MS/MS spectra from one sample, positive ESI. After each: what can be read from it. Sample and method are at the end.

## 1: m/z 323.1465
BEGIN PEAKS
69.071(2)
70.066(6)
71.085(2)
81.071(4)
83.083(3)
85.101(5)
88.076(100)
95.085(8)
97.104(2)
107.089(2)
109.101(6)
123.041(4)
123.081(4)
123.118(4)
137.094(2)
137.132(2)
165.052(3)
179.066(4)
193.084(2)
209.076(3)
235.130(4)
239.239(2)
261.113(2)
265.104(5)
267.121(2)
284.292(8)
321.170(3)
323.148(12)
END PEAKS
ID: Ion formula probably C15H24NaO6+. The call may need more than this one scan. Much of the strong signal is not assigned to this ion. Retention time: 9.0 min.

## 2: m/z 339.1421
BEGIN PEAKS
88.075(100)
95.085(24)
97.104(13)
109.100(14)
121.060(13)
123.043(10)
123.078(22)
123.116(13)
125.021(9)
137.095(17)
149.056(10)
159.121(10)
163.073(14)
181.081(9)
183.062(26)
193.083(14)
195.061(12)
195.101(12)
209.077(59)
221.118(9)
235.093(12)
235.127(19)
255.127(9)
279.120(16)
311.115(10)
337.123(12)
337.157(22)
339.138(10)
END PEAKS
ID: Precursor loses C2H4O2 to 279.120. Fragments with one fitting formula: 123.116 C9H15+, 95.085 C7H11+, 88.075 C4H10NO+. Retention time: 9.1 min.

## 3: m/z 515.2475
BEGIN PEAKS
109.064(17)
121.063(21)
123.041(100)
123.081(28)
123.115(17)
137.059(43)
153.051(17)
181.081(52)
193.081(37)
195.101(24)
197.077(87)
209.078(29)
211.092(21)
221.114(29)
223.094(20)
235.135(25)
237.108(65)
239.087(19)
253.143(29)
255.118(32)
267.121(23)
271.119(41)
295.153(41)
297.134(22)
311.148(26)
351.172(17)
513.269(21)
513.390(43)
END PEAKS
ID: Ion formula probably C21H35N6O9+. The call may need more than this one scan. Estimated probability 0.58. Retention time: 9.4 min.
Peaks:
  109.064: C7H9O+
  153.051: C3H9N2O5+
  211.092: C6H15N2O6+
  253.143: C14H21O4+
  267.121: C10H15N6O3+
  295.153: C16H23O5+
  297.134: C15H21O6+

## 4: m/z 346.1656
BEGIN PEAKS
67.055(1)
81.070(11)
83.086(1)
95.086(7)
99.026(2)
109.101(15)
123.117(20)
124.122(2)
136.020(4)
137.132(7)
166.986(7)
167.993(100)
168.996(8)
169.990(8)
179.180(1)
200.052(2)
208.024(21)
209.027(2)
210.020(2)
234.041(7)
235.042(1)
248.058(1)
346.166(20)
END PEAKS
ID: Ion formula probably C19H24NO5+. The call may need more than this one scan. Estimated probability 0.76. Retention time: 9.6 min.
Peaks:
  81.070: C6H9+
  95.086: C7H11+
  109.101: C8H13+
  123.117: C9H15+
  137.132: C10H17+
  208.024: C9H6NO5+
  346.166: precursor

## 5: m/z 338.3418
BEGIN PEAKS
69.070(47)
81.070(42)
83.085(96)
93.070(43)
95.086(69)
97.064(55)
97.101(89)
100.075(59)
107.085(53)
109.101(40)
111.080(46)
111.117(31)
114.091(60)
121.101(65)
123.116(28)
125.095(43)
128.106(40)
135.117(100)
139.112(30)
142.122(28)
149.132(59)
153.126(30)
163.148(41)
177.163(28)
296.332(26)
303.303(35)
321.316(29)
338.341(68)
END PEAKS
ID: Likely formula C22H43NO ([M+H]+, ion C22H44NO+). Class: Fatty Acyls. Estimated probability 0.96. Retention time: 9.6 min.
Peaks:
  69.070: C5H9+
  81.070: C6H9+
  83.085: C6H11+
  93.070: C7H9+
  95.086: C7H11+
  97.064: C6H9O+
  97.101: C7H13+
  100.075: C5H10NO+
  107.085: C8H11+
  109.101: C8H13+
  111.080: C7H11O+
  111.117: C8H15+
  114.091: C6H12NO+
  121.101: C9H13+
  123.116: C9H15+
  125.095: C8H13O+
  135.117: C10H15+
  139.112: C9H15O+
  142.122: C8H16NO+
  149.132: C11H17+
  153.126: C10H17O+
  163.148: C12H19+
  177.163: C13H21+
  296.332: C20H42N+ (loss of C2H2O)
  303.303: C22H39+ (loss of H2O + NH3)
  321.316: C22H41O+ (loss of NH3)
  338.341: precursor

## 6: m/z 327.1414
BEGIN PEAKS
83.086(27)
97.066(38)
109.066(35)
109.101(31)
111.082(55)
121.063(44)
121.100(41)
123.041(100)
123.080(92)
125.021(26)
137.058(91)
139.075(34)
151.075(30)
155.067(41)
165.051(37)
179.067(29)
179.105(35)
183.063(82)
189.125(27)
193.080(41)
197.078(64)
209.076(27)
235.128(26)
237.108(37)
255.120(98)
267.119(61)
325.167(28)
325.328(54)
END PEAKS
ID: Ion formula probably C14H24NaO7+. The call may need more than this one scan. Estimated probability 0.73. Retention time: 9.8 min.
Peaks:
  83.086: C6H11+
  97.066: C6H9O+
  109.066: C7H9O+
  109.101: C8H13+
  125.021: C4H6NaO3+
  139.075: C8H11O2+
  151.075: C9H11O2+
  155.067: C6H12NaO3+
  165.051: C7H10NaO3+
  183.063: C7H12NaO4+
  189.125: C11H18NaO+
  255.120: C11H20NaO5+ (loss of C3H4O2)
  267.119: C12H20NaO5+ (loss of C2H4O2)

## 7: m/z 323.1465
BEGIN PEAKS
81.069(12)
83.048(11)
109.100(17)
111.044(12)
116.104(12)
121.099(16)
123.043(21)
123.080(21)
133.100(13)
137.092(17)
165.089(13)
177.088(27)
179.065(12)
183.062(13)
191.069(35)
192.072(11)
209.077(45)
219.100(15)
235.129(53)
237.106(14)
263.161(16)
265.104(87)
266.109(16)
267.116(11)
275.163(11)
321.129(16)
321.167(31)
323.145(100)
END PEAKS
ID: Ion formula probably C15H24NaO6+. This scan alone may not settle the call. Estimated probability 0.72. Retention time: 10.0 min.
Peaks:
  83.048: C5H7O+
  109.100: C8H13+
  111.044: C6H7O2+
  165.089: C8H14NaO2+
  177.088: C9H14NaO2+
  183.062: C7H12NaO4+
  191.069: C9H12NaO3+
  219.100: C11H16NaO3+
  265.104: C12H18NaO5+ (loss of C3H6O)
  323.145: precursor

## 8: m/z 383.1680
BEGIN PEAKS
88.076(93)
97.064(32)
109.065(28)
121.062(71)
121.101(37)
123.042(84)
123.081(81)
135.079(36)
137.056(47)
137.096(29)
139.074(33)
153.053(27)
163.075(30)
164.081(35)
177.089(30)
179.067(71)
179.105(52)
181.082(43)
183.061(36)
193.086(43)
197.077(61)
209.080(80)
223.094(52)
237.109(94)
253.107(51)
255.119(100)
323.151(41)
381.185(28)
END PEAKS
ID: Ion formula probably C17H28NaO8+. Estimated probability 0.69. Retention time: 10.1 min.
Peaks:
  97.064: C6H9O+
  109.065: C7H9O+
  121.101: C9H13+
  137.096: C9H13O+
  153.053: C6H10NaO3+
  163.075: C10H11O2+
  177.089: C9H14NaO2+
  179.105: C9H16NaO2+
  253.107: C13H17O5+
  255.119: C11H20NaO5+

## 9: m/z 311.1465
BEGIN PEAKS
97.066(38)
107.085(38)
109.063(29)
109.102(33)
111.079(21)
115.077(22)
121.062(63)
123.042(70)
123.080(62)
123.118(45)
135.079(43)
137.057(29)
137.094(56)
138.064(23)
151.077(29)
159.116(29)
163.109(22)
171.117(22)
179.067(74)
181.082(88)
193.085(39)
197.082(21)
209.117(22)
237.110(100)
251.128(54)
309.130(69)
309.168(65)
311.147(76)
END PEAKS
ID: Ion formula probably C14H24NaO6+. Estimated probability 0.72. Retention time: 10.1 min.
Peaks:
  107.085: C8H11+
  109.102: C8H13+
  111.079: C7H11O+
  137.094: C7H14NaO+
  159.116: C12H15+
  163.109: C9H16NaO+
  171.117: C13H15+
  209.117: C12H17O3+
  251.128: C14H19O4+ (loss of H5NaO2)
  311.147: precursor

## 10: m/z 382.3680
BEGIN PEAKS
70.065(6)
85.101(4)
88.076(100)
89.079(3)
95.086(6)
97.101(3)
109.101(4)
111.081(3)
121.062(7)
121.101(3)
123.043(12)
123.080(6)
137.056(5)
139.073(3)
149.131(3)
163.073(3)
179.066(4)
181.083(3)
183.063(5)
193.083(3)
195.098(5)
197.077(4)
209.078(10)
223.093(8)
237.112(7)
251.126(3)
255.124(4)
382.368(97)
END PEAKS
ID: Ion formula probably C24H48NO2+. This scan alone may not settle the call. Estimated probability 0.76. Retention time: 10.1 min.
Peaks:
  70.065: C4H8N+
  85.101: C6H13+
  88.076: C4H10NO+
  95.086: C7H11+
  109.101: C8H13+
  382.368: precursor

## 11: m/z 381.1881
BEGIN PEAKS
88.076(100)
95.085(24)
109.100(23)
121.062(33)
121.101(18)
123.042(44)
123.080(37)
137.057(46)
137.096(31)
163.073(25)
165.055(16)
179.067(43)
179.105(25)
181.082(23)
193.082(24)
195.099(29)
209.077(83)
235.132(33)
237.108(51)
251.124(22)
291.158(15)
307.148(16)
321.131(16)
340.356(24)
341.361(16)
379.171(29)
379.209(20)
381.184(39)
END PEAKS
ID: Ion formula probably C18H30NaO7+. The call may need more than this one scan. Estimated probability 0.57. Retention time: 10.2 min.
Peaks:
  95.085: C7H11+
  109.100: C8H13+
  121.101: C9H13+
  137.096: C9H13O+
  163.073: C8H12NaO2+
  165.055: C9H9O3+
  179.105: C9H16NaO2+
  251.124: C12H20NaO4+
  321.131: C15H22NaO6+ (loss of C3H8O)
  381.184: precursor

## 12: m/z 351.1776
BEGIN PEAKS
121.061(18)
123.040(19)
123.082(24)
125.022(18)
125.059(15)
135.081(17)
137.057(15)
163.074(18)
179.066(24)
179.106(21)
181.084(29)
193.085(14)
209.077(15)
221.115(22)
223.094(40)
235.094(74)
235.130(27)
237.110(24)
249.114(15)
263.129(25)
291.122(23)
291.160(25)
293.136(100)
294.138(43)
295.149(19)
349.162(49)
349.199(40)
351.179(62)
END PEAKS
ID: Fragments with one fitting formula: 135.081 C9H11O+. Retention time: 10.3 min.

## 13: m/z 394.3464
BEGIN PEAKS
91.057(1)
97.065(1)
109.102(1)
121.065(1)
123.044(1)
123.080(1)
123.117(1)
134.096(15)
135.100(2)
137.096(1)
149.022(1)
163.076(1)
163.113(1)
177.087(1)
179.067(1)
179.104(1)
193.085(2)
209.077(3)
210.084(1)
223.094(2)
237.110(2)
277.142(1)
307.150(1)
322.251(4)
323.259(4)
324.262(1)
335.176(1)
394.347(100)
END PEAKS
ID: [M+H]+ of C28H43N; best candidate, uncertain: DODPA, CC(C)(C)CC(C)(C)c1ccc(Nc2ccc(C(C)(C)CC(C)(C)C)cc2)cc1. Class: Benzene and substituted derivatives. Estimated probability 0.66. Retention time: 10.3 min.
Peaks:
  109.102: C8H13+
  123.117: C9H15+
  134.096: C9H12N+
  322.251: C23H32N+ (loss of C5H12)
  323.259: C23H33N+•
  394.347: precursor
Candidates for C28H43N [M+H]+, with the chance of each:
  DODPA, CC(C)(C)CC(C)(C)c1ccc(Nc2ccc(C(C)(C)CC(C)(C)C)cc2)cc1 (0.66)
  CCCCCC(C)(C)c1ccc(Nc2ccc(C(C)(C)CCCCC)cc2)cc1 (0.05)
  other (0.29)

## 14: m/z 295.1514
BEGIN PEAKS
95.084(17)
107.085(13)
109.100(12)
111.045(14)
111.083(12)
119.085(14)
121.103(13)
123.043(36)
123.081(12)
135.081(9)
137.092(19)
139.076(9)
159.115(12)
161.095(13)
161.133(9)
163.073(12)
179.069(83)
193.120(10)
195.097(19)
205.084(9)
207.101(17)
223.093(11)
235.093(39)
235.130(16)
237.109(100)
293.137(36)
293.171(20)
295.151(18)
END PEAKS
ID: Fragments with one fitting formula: 139.076 C8H11O2+, 119.085 C9H11+, 109.100 C8H13+, 107.085 C8H11+. Retention time: 10.3 min.

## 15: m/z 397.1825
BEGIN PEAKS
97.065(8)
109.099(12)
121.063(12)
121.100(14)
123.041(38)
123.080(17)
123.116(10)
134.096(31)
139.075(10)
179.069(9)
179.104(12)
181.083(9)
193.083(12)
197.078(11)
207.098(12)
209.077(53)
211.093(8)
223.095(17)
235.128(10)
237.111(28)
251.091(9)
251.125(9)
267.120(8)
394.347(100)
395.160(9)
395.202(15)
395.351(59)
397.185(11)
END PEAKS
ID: Likely formula C18H30O8 ([M+Na]+, ion C18H30NaO8+). This scan alone may not settle the call. Estimated probability 0.77. Retention time: 10.4 min.
Peaks:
  97.065: C6H9O+
  123.116: C9H15+
  139.075: C8H11O2+
  179.104: C9H16NaO2+
  207.098: C10H16NaO3+
  211.093: C9H16NaO4+
  251.125: C12H20NaO4+
  267.120: C12H20NaO5+
  397.185: precursor

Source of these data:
Source given for the study: food metagenome
Mass spectrometer: maXis
Preparation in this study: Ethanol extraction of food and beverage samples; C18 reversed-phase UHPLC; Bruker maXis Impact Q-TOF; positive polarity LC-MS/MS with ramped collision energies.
Run details: method: C18 RP-UHPLC, Bruker maXis Impact Q-TOF, positive mode LC-MS/MS; extract: ethanol; material: food and beverage
Title: Global Foodomics dataset 3500
